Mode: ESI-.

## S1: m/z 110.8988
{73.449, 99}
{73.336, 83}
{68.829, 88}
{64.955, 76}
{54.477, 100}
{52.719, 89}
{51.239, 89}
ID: Likely inorganic or metal-containing ion. A better scan would help confirm this. Estimated probability 0.78. The spectrum may be mixed. Eluted at 2.5 min. Energy setting: 35.

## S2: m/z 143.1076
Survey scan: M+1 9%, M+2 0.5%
{143.107, 37} <precursor>
{59.014, 100} <C2H3O2- (loss of C6H12)>
ID: C8H15O2-; most likely C8H16O2 as [M-H]-. No structure assigned. A better scan would help confirm this. Estimated probability 0.76. Eluted at 2.6 min. Energy setting: 35.
Candidates for C8H16O2 [M-H]-, with the chance of each: Hexyl acetate, CCCCCCOC(C)=O, p=22% | not listed, p=78%

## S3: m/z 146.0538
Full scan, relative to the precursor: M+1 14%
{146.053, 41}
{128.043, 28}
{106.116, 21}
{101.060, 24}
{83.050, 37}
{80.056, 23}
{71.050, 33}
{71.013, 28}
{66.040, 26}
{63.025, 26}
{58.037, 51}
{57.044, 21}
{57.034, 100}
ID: Ion formula probably C6H9O4-. The selected precursor is its M+1 isotope peak. Estimated probability 0.65. Eluted at 2.4 min. Energy setting: 35.

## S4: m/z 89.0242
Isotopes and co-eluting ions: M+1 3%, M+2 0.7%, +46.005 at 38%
{89.024, 100} <precursor>
{87.008, 2}
{71.014, 5} <C3H3O2- (loss of H2O)>
ID: [M-H]- of C3H6O3, probably Lactic acid, CC(O)C(=O)O. Estimated probability 0.71. Eluted at 2.4 min. Energy setting: 35.
Candidates for C3H6O3 [M-H]-, with the chance of each: Lactic acid, CC(O)C(=O)O, p=71% | Dihydroxyacetone, O=C(CO)CO, p=8% | not listed, p=21%

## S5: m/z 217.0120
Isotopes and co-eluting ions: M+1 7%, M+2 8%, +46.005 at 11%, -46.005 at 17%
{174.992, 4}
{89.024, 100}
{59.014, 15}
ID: Ranked ion formulas (unconfirmed): C4H10O8P-, score 0.84. Assuming C4H10O8P-: peaks explained: 89.024 C3H5O3-, 59.014 C2H3O2-. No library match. Eluted at 2.5 min. Energy setting: 35.

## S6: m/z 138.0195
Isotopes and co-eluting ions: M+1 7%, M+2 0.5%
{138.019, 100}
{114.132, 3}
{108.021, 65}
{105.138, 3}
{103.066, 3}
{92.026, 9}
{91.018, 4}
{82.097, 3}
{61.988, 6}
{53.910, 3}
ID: C6H4NO3-; most likely C6H5NO3 as [M-H]-. No structure assigned. Eluted at 2.6 min. Energy setting: 35.

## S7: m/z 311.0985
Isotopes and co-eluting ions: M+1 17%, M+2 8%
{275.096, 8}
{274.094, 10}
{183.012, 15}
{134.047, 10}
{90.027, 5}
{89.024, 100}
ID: Ranked ion formulas (unconfirmed): C11H19O10-, score 0.57. If right, neutral C11H20O10, [M-H]-. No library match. Eluted at 2.6 min. Energy setting: 35.

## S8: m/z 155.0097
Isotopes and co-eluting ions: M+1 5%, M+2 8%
{111.020, 44} <C4H3N2O2- (loss of CO2)>
{59.014, 100} <C2H3O2- (loss of C3N2O2)>
ID: C5H3N2O4-; most likely C5H4N2O4 as [M-H]-. No structure assigned. Estimated probability 0.88. Eluted at 2.6 min. Energy setting: 35.
Candidates for C5H4N2O4 [M-H]-, with the chance of each: Orotic acid, O=C(O)c1cc(O)nc(O)n1, p=26% | 2-acetyloxyimino-2-cyanoacetic acid, CC(=O)ON=C(C#N)C(=O)O, p=4% | 1H-pyrazole-3,5-dicarboxylic acid, O=C(O)c1cc(C(=O)O)[nH]n1, p=3% | not listed, p=67%

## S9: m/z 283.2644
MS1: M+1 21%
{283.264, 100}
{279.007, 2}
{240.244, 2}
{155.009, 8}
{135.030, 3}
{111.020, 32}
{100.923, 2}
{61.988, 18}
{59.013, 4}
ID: Ion formula probably C18H35O2-. Eluted at 2.4 min. Energy setting: 35.

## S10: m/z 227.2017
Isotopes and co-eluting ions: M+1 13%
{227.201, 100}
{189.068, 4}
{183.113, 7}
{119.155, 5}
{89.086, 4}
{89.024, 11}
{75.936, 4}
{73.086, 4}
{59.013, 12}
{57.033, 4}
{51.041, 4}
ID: Composition C14H27O2-; not identified further. May be an in-source fragment. Eluted at 2.4 min. Energy setting: 35.

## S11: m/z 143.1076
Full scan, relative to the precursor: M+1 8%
{143.107, 46} <precursor>
{59.014, 100} <C2H3O2- (loss of C6H12)>
ID: C8H15O2-; most likely C8H16O2 as [M-H]-. No structure assigned. A better scan would help confirm this. Estimated probability 0.70. Eluted at 2.4 min. Energy setting: 35.
Candidates for C8H16O2 [M-H]-, with the chance of each: Hexyl acetate, CCCCCCOC(C)=O, p=22% | not listed, p=78%

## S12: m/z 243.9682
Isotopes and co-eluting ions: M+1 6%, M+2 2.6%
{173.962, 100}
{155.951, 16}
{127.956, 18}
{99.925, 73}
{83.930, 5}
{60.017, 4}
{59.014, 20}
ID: Likely inorganic or metal-containing ion. Estimated probability 0.80. Eluted at 2.5 min. Energy setting: 35.

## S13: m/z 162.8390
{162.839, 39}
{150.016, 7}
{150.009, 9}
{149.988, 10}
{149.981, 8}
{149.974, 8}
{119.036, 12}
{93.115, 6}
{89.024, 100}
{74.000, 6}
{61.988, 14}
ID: No formula scored well. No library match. The spectrum may be mixed. Eluted at 2.6 min. Energy setting: 35.

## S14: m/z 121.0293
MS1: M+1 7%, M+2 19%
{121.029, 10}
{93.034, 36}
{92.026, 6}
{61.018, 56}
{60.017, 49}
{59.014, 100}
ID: C7H5O2-; most likely C7H6O2 as [M-H]-. No structure assigned. Eluted at 2.4 min. Energy setting: 35.

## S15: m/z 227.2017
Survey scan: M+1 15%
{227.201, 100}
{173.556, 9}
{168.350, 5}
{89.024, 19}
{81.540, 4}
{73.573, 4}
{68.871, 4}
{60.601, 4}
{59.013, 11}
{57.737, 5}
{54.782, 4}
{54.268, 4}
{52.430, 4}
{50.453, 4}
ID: Composition C14H27O2-; not identified further. A better scan would help confirm this. Eluted at 2.5 min. Energy setting: 35.

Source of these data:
Sample origin: Vibrio cholerae
Instrument: Thermo Fusion Orbitrap
Study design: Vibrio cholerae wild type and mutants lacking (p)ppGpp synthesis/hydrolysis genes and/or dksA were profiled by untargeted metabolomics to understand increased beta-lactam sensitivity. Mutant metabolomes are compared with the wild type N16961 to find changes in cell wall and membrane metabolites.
This injection: strain: N16961 background; method: hilic neg; genotype: wild type; material: bacterial cells; sample source: Bacterial origin
Project: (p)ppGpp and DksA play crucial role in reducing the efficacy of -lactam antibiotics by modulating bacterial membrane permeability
